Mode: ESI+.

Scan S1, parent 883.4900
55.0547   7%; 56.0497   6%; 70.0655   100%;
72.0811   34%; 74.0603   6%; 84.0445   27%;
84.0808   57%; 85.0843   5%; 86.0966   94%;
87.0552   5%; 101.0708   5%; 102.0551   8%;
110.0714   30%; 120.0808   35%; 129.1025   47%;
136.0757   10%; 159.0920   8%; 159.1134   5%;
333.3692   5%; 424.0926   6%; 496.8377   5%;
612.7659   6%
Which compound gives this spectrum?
By mass alone: 159.0920 C10H11N2+, 136.0757 C8H10NO+, 120.0808 C8H10N+, 110.0714 C5H8N3+, 102.0551 C4H8NO2+, 101.0708 C4H9N2O+, 87.0552 C3H7N2O+, 86.0966 C5H12N+, 84.0808 C5H10N+, 84.0445 C4H6NO+, 74.0603 C3H8NO+, 72.0811 C4H10N+, 70.0655 C4H8N+, 56.0497 C3H6N+, 55.0547 C4H7+. Commonly read as 120.0808 (phenylalanine immonium), 110.0714 (histidine immonium), 86.0966 (leucine or isoleucine immonium), though other structures fit. Observed at 4.6 min.

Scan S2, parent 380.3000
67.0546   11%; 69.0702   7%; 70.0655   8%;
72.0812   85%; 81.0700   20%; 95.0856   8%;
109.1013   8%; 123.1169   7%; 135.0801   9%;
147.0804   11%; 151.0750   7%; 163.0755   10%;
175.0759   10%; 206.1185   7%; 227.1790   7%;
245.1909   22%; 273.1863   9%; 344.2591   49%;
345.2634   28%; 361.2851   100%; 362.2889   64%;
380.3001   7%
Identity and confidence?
Neutral losses: H2O to 362.2889, H2O + NH3 to 345.2634. By mass alone: 123.1169 C9H15+, 109.1013 C8H13+, 95.0856 C7H11+, 81.0700 C6H9+, 72.0812 C4H10N+, 70.0655 C4H8N+, 69.0702 C5H9+, 67.0546 C5H7+. Observed at 4.7 min.

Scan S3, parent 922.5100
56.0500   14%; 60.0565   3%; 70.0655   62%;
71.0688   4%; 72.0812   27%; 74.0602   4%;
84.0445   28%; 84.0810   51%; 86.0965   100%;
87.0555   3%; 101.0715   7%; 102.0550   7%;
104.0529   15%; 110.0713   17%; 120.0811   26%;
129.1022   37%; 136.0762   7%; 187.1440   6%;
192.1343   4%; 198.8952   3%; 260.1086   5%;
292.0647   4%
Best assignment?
By mass alone: 136.0762 C8H10NO+, 120.0811 C8H10N+, 110.0713 C5H8N3+, 102.0550 C4H8NO2+, 101.0715 C4H9N2O+, 86.0965 C5H12N+, 84.0810 C5H10N+, 84.0445 C4H6NO+, 72.0812 C4H10N+, 70.0655 C4H8N+, 56.0500 C3H6N+. Commonly read as 120.0811 (phenylalanine immonium), 110.0713 (histidine immonium), 86.0965 (leucine or isoleucine immonium), though other structures fit. Observed at 4.7 min.

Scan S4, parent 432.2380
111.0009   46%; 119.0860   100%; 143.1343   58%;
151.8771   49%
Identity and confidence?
Best ion formula, uncertain: C24H34NO6+. Observed at 5.5 min.

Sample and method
Source: Mus musculus
Mass spectrometer: Q Exactive
This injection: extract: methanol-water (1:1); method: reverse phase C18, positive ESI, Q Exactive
Title: ABX 3D Mouse Plates 1-16
